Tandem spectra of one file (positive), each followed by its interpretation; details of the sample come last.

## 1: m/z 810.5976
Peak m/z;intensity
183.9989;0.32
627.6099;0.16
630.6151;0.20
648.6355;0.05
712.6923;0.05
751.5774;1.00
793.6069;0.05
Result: Composition C46H85NO8P+; not identified further. This scan alone may not settle the call. Much of the strong signal is not assigned to this ion. Observed at 79.6 min.

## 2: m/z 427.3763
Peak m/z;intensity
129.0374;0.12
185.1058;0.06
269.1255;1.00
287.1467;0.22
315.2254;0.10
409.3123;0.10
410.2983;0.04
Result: Composition C26H51O4+; not identified further. This scan alone may not settle the call. Much of the strong signal is not assigned to this ion. Observed at 80.0 min.

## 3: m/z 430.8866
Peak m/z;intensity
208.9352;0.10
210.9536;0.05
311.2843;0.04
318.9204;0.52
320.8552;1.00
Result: Likely inorganic or metal-containing ion. Observed at 79.9 min.

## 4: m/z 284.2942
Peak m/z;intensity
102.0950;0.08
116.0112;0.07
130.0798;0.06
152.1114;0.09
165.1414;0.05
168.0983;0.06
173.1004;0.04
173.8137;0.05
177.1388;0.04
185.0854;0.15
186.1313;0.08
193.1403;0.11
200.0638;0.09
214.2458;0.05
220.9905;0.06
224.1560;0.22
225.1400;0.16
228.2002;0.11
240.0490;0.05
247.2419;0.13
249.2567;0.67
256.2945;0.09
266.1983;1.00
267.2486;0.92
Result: Ion formula probably C18H38NO+. Observed at 80.0 min.

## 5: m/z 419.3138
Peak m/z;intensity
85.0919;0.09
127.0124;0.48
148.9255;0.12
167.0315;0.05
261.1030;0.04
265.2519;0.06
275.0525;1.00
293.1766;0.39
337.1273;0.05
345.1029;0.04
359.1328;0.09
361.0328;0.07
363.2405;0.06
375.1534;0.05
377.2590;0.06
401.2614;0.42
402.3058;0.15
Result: Composition C26H43O4+; not identified further. This scan alone may not settle the call. Much of the strong signal is not assigned to this ion. Observed at 79.9 min.

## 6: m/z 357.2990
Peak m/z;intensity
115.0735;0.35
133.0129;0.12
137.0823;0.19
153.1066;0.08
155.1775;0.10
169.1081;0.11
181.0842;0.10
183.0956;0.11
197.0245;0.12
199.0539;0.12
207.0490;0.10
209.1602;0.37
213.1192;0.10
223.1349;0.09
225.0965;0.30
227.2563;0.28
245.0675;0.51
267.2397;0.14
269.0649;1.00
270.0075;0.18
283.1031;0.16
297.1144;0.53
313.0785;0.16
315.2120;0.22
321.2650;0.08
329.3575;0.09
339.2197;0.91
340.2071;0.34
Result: Ion formula probably C21H41O4+. This scan alone may not settle the call. Much of the strong signal is not assigned to this ion. Observed at 79.6 min.

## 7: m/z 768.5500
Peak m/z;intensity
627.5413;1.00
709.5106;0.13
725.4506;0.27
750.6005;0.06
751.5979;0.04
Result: Ion formula probably C43H79NO8P+. Observed at 79.9 min.

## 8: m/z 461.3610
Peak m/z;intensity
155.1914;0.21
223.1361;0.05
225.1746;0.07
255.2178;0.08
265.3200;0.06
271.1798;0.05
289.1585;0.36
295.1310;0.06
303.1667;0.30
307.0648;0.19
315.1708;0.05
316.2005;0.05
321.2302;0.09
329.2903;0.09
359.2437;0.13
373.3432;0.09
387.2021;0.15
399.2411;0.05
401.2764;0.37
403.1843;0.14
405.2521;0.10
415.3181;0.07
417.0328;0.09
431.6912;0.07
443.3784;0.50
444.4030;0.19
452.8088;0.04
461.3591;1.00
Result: Ion formula probably C29H49O4+. This scan alone may not settle the call. Much of the strong signal is not assigned to this ion. Observed at 80.1 min.

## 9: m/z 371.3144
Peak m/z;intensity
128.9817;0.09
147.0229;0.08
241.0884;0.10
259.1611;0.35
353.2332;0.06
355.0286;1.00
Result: Composition C22H43O4+; not identified further. This scan alone may not settle the call. Much of the strong signal is not assigned to this ion. Observed at 79.8 min.

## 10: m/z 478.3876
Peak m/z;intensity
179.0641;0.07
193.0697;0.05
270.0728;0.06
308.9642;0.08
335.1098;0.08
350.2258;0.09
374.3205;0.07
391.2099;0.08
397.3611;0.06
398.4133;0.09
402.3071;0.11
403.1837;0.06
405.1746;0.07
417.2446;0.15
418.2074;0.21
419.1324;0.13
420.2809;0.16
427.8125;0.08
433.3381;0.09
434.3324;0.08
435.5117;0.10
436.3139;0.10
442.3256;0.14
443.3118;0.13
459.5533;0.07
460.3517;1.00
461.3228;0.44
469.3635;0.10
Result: Ion formula probably C29H52NO4+. This scan alone may not settle the call. Observed at 79.5 min.

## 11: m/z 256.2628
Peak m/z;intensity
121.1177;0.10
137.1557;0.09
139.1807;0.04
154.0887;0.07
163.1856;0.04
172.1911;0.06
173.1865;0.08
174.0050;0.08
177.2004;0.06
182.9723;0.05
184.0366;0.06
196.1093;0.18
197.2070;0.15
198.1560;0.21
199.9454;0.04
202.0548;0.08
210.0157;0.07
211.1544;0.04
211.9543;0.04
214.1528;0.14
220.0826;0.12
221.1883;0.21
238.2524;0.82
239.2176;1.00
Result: Ion formula probably C16H34NO+. Much of the strong signal is not assigned to this ion. Observed at 79.7 min.

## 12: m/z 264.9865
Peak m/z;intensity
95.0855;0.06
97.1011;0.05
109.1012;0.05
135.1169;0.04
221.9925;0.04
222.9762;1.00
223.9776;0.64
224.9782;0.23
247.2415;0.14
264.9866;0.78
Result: Mass differences fit C2H2O to 222.9762. Observed at 80.1 min.

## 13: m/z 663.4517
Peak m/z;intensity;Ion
439.2036;0.13;C26H32O4P+
495.2656;1.00;C30H40O4P+
551.3287;0.67;C34H48O4P+
607.3913;0.17;C38H56O4P+
Result: Likely Tris(2,4-di-tert-butylphenyl)phosphate, CC(C)(C)c1ccc(OP(=O)(Oc2ccc(C(C)(C)C)cc2C(C)(C)C)Oc2ccc(C(C)(C)C)cc2C(C)(C)C)c(C(C)(C)C)c1 (C42H63O4P, [M+H]+). Class: Organic phosphoric acids and derivatives. Observed at 80.0 min.
Chance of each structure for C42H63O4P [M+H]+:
Tris(2,4-di-tert-butylphenyl)phosphate, CC(C)(C)c1ccc(OP(=O)(Oc2ccc(C(C)(C)C)cc2C(C)(C)C)Oc2ccc(C(C)(C)C)cc2C(C)(C)C)c(C(C)(C)C)c1, p=0.80
tris(3,5-ditert-butylphenyl) phosphate, CC(C)(C)c1cc(OP(=O)(Oc2cc(C(C)(C)C)cc(C(C)(C)C)c2)Oc2cc(C(C)(C)C)cc(C(C)(C)C)c2)cc(C(C)(C)C)c1, p=0.04
not listed, p=0.16

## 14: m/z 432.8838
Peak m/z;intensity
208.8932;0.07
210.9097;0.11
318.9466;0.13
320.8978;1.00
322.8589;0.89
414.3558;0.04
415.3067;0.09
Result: Likely inorganic or metal-containing ion. This scan alone may not settle the call. Observed at 80.2 min.

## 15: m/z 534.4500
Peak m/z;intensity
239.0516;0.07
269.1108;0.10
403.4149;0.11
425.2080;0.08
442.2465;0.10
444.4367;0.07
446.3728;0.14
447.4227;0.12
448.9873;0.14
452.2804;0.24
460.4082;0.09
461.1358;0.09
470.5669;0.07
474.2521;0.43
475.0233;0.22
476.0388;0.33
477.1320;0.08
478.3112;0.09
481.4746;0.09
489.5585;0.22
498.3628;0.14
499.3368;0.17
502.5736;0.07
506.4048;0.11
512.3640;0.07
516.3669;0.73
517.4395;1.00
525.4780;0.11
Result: Ion formula probably C33H60NO4+. Much of the strong signal is not assigned to this ion. Observed at 80.2 min.

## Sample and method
Source: Mus musculus
Acquired on: LTQ Orbitrap Velos
Preparation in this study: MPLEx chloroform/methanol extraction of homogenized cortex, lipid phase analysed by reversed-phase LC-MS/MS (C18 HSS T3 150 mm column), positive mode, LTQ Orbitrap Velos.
Sample: method: LC-MS/MS lipidomics, positive mode, C18 150 mm; treatment: West Nile virus E218A mutant; time: 2 days; strain: C57BL/6J; material: brain cortex; extract: MPLEx chloroform/methanol, lipid phase
Title: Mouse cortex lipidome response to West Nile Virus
